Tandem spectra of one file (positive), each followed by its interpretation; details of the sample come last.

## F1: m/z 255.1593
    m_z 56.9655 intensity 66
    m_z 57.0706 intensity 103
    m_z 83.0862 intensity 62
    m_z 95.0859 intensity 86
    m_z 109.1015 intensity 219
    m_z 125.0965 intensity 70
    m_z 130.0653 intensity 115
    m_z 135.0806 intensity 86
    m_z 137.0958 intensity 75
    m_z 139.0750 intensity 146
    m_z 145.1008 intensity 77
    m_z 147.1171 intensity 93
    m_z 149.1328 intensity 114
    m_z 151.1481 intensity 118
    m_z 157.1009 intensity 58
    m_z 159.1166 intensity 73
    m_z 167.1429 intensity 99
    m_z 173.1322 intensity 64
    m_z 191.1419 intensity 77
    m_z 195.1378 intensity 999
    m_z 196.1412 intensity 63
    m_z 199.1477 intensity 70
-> Neutral losses: C2H4O2 to 195.1378, C6H10O4 to 109.1015. Ion C14H23O4+, likely [M+H]+ of C14H22O4; structure open. A better scan would help confirm this. Estimated probability 0.82. Eluted at 4.8 min.

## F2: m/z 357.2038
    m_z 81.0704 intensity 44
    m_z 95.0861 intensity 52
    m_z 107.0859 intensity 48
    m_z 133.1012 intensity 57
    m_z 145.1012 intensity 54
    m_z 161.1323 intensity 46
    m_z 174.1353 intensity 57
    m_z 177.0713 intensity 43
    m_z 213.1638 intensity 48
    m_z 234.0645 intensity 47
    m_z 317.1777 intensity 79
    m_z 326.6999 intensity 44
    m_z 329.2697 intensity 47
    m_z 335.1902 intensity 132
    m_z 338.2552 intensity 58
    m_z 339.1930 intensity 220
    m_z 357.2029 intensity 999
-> Neutral losses: H2O to 339.1930. Assigned ions: 339.1930 C20H28NaO3+, 145.1012 C11H13+, 133.1012 C10H13+. Ion formula probably C20H30NaO4+. Estimated probability 0.75. Eluted at 4.8 min.

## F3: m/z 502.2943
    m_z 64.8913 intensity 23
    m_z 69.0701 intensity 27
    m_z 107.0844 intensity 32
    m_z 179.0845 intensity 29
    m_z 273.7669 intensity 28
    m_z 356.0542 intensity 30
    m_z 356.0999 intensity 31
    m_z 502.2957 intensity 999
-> Ion formula probably C27H45NNaO4S+. Another ion of the same compound would help confirm this. Eluted at 4.8 min.

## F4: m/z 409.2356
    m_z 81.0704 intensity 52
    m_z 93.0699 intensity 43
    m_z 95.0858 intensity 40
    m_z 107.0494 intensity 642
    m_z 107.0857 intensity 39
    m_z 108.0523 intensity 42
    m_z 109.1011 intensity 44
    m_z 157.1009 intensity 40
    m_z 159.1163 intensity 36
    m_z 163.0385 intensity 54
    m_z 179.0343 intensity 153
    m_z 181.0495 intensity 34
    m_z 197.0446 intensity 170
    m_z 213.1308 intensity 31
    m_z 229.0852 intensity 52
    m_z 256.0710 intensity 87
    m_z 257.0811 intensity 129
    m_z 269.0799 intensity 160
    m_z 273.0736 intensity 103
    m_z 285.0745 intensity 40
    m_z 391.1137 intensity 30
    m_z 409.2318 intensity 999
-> By mass alone: 157.1009 C12H13+, 109.1011 C8H13+, 107.0857 C8H11+, 107.0494 C7H7O+, 95.0858 C7H11+, 93.0699 C7H9+, 81.0704 C6H9+. Eluted at 4.8 min.

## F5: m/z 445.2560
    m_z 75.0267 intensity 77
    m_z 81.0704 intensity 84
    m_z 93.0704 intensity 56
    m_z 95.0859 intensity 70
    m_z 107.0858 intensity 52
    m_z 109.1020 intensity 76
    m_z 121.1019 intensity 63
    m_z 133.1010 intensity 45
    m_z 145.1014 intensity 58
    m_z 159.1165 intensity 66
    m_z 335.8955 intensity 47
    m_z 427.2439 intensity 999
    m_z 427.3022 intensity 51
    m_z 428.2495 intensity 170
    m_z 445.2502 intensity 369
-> Fragment formulas: 159.1165 C12H15+, 145.1014 C11H13+, 121.1019 C9H13+, 109.1020 C8H13+, 95.0859 C7H11+, 81.0704 C6H9+. Ion C24H38NaO6+, likely [M+Na]+ of C24H38O6; structure open. Eluted at 4.8 min.

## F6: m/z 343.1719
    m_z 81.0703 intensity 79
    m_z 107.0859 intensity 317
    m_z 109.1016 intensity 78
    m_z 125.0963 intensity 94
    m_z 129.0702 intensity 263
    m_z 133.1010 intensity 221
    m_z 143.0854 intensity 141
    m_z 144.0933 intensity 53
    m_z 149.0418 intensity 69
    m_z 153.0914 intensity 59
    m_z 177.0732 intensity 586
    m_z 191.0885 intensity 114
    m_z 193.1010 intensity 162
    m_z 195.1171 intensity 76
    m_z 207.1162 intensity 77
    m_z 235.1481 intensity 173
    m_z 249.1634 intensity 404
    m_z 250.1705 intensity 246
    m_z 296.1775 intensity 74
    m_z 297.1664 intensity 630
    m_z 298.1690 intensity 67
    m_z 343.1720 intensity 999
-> Neutral losses: CH2O2 to 297.1664. Ion formula probably C21H27O2S+. Estimated probability 0.58. Eluted at 4.9 min.

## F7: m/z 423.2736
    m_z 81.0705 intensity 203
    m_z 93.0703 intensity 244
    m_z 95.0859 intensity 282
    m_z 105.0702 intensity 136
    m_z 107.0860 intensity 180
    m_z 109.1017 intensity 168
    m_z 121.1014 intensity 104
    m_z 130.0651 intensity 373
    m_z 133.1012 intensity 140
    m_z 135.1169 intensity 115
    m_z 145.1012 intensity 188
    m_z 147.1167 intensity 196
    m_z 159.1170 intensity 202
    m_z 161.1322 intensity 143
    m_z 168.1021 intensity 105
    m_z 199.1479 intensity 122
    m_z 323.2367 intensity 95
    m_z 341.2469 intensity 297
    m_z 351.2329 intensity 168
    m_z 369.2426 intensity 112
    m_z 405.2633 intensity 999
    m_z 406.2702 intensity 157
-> Neutral losses: H2O to 405.2633, 3 H2O to 369.2426. Ion C24H39O6+, likely [M+H]+ of C24H38O6; structure open. A better scan would help confirm this. Estimated probability 0.87. Eluted at 4.9 min.

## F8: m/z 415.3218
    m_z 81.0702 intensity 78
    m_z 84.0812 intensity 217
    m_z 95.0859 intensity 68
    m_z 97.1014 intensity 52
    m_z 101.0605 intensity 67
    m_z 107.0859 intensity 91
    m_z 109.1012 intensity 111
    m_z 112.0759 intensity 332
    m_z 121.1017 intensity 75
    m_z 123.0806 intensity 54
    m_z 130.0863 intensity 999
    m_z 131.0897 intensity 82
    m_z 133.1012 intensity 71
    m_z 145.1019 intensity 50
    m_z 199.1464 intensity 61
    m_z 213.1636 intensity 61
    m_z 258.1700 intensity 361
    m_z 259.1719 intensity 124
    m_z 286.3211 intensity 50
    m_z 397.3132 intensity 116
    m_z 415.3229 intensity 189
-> Neutral losses: H2O to 397.3132. By mass alone: 133.1012 C10H13+, 130.0863 C6H12NO2+, 121.1017 C9H13+, 112.0759 C6H10NO+, 109.1012 C8H13+, 107.0859 C8H11+, 84.0812 C5H10N+, 81.0702 C6H9+. Often a marker: 84.0812 (lysine or pipecolate immonium); isomers are possible. Eluted at 4.9 min.

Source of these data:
Organism or sample type: Rattus norvegicus
Instrument: Q Exactive
Extract: methanol-water methanol-water (1:1)
Method: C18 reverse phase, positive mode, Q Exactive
Time: time point 2
Strain: Sprague Dawley
Material: feces
Treatment: control diet
Latitude and longitude as deposited: 42.06 N, 87.67 W
Title: ONR Primary - Stool and Plasma
